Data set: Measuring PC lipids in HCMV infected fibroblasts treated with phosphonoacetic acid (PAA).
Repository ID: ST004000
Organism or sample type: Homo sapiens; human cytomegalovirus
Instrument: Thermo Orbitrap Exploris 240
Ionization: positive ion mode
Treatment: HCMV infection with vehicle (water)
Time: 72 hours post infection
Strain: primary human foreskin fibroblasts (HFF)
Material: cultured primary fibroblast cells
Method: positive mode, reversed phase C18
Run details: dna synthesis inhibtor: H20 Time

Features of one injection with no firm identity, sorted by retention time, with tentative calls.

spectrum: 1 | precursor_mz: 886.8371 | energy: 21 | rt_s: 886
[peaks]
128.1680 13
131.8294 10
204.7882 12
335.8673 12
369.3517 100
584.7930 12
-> Tentatively the lipid CE 34:4 (C61H104O2, [M+NH4]+).
Peaks:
369.3517 C27H45+

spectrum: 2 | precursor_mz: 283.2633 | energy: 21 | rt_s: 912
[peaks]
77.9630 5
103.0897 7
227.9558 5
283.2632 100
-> Best ion formula, uncertain: C18H35O2+.

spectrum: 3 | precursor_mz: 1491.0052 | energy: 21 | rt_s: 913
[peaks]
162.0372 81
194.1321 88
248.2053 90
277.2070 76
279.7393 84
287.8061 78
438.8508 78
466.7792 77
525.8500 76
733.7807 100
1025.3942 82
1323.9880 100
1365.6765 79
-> Best ion formula, uncertain: C83H146NO17P2+. Much of the strong signal is not assigned to this ion.
